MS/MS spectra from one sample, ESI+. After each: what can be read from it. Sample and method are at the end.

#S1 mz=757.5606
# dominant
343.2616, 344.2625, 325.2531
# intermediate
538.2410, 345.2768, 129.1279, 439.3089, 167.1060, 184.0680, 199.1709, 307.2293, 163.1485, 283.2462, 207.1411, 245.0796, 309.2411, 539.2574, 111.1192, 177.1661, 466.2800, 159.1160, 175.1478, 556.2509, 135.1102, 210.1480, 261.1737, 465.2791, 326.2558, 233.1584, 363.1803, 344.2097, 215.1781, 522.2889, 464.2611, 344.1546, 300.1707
Best ion formula, uncertain: C46H77O8+. Eluted at 5.2 min.
Peak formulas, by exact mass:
363.1803 C20H27O6+
345.2768 C23H37O2+
343.2616 C23H35O2+
325.2531 C23H33O+
309.2411 C19H33O3+
245.0796 C14H13O4+
215.1781 C16H23+
175.1478 C13H19+
167.1060 C10H15O2+
163.1485 C12H19+
159.1160 C12H15+
129.1279 C8H17O+

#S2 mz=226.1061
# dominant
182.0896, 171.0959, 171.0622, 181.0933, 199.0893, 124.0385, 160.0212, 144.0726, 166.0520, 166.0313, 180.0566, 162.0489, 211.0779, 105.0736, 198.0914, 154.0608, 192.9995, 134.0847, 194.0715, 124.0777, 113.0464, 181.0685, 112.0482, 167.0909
Best ion formula, uncertain: C9H17NNaO4+. Another ion of the same compound would help confirm this. Eluted at 2.9 min.

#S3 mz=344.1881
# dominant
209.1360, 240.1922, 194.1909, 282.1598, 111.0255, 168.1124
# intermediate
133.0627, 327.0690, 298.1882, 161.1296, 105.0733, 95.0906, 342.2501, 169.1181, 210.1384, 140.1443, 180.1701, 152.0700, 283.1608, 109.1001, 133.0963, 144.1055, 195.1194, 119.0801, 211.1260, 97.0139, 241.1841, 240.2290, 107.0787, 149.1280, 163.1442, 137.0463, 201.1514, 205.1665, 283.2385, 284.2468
Best ion formula, uncertain: C17H30NO4S+. Eluted at 4.8 min.
Peak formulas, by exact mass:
209.1360 C13H21S+
195.1194 C12H19S+
194.1909 C13H24N+
152.0700 C8H10NO2+
140.1443 C9H18N+
111.0255 C6H7S+
109.1001 C8H13+
105.0733 C5H13S+

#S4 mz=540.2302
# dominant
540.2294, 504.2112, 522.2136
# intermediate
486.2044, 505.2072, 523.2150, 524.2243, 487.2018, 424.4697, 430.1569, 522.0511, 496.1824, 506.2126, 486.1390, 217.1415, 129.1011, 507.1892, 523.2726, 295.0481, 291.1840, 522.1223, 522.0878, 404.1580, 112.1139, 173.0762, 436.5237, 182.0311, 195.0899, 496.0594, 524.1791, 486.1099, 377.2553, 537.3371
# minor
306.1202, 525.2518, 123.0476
Mass differences fit 2 H2O to 504.2112. Formula: undetermined. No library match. Eluted at 3.5 min.

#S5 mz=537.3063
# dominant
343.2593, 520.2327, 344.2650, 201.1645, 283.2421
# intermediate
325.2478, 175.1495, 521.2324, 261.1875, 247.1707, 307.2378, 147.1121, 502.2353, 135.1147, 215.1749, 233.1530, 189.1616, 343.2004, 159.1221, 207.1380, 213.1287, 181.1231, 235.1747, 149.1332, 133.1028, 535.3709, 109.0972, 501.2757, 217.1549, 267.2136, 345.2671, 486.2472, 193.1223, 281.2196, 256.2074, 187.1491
Ion formula C29H45O9+; adduct and structure open. Some main peaks are unassigned, so the spectrum may be mixed. Eluted at 4.6 min.

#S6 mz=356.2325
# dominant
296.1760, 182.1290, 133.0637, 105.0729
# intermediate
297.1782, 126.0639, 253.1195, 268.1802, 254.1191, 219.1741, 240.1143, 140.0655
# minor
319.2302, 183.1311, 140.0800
Best ion formula, uncertain: C21H30N3O2+. Eluted at 4.9 min.
Peak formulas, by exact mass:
296.1760 C18H22N3O+
268.1802 C17H22N3+
254.1191 C16H16NO2+
219.1741 C15H23O+
182.1290 C9H16N3O+
133.0637 C9H9O+

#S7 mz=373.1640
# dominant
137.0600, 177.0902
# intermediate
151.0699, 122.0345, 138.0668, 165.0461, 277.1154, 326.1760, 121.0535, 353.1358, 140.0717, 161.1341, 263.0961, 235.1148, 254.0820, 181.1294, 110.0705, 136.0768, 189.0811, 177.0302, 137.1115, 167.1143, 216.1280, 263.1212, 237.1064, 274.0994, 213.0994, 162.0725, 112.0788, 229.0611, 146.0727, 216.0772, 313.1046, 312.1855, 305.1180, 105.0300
Tentatively arctigenin, COc1cc(CC2C(=O)OCC2Cc2ccc(OC)c(OC)c2)ccc1O or a related isomer (C21H24O6, [M+H]+). Class: Furanoid lignans. Eluted at 3.9 min.
Peak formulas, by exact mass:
313.1046 C18H17O5+
305.1180 C20H17O3+
177.0902 C11H13O2+
137.0600 C8H9O2+
Structure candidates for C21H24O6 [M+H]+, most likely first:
0.28 arctigenin, COc1cc(CC2C(=O)OCC2Cc2ccc(OC)c(OC)c2)ccc1O
0.07 Prestegane A, COc1ccc(CC2C(=O)OCC2Cc2ccc(OC)c(OC)c2)cc1O
0.65 none of these

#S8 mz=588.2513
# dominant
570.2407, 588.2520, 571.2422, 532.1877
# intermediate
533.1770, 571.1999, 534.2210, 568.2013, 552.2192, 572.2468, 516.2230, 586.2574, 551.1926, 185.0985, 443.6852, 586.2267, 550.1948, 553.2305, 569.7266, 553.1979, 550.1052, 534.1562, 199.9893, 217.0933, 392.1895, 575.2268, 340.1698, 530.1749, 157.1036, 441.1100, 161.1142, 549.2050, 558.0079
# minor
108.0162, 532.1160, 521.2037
Mass differences fit H2O to 570.2407, 3 H2O to 534.2210, C4H8 to 532.1877. Formula: undetermined. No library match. Eluted at 3.6 min.

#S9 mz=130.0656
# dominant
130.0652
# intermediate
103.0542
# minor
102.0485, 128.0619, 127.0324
Best ion formula, uncertain: C9H8N+. Eluted at 4.4 min.
Peak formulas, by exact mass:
103.0542 C8H7+

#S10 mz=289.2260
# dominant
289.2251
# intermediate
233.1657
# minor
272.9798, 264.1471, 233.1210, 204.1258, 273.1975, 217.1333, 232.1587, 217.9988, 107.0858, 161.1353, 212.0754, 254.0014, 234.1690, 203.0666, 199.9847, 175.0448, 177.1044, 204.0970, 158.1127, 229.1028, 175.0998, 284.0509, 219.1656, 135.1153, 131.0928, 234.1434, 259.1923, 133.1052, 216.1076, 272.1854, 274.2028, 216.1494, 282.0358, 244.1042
Best ion formula, uncertain: C18H29N2O+. Eluted at 4.6 min.

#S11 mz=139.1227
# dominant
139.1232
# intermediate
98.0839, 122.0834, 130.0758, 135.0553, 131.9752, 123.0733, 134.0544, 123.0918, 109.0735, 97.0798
C8H15N2+; most likely C8H14N2 as [M+H]+. No structure assigned. Eluted at 3.7 min.

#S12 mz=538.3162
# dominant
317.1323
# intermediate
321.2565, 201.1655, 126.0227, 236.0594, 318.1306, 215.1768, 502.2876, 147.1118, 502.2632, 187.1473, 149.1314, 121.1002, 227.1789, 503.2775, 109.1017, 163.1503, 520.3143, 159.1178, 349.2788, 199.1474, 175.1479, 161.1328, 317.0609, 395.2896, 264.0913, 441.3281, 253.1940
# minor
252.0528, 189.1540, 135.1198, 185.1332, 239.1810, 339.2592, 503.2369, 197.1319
Ion formula C29H48NO6S+; adduct and structure open. This scan alone may not settle the call. Eluted at 5.1 min.

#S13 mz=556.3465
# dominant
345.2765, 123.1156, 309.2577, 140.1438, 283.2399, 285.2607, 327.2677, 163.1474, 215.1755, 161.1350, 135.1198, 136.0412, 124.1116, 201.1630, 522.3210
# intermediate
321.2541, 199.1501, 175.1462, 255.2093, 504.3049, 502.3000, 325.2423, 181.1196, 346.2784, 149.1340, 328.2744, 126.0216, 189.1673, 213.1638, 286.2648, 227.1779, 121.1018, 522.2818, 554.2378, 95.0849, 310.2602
Fragments with one fitting formula: 140.1438 C9H18N+, 124.1116 C8H14N+, 121.1018 C9H13+. Formula: undetermined. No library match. Eluted at 5.2 min.

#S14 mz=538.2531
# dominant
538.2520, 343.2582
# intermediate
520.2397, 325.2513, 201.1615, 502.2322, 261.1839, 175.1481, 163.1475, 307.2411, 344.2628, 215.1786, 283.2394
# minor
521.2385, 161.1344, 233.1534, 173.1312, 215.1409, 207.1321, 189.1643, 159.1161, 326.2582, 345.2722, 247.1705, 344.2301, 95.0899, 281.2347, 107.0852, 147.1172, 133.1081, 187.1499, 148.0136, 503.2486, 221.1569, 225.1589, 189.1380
Mass differences fit 2 H2O to 502.2322. Fragments with one fitting formula: 147.1172 C11H15+, 107.0852 C8H11+. Formula: undetermined. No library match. Eluted at 4.6 min.

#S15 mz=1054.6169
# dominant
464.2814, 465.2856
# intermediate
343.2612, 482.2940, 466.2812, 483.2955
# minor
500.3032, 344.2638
Tentatively CC(CCC(CCO)OS(=O)(=O)O)C1CCC2C3C(O)CC4CC(O)CCC4(C)C3CC(O)C12C or a related isomer (C26H46O8S, [2M+NH4]+). Another ion of the same compound would help confirm this. Eluted at 4.6 min.
Peak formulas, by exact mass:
343.2612 C23H35O2+

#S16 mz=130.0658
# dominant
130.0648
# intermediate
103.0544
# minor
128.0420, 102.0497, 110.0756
Best ion formula, uncertain: C9H8N+. Eluted at 3.2 min.
Peak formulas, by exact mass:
130.0648 precursor
103.0544 C8H7+

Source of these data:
Source given for the study: animalia
Instrument: maXis
Preparation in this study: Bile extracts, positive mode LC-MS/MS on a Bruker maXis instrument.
Material: bile
Method: positive mode LC-MS/MS, maXis
Dataset: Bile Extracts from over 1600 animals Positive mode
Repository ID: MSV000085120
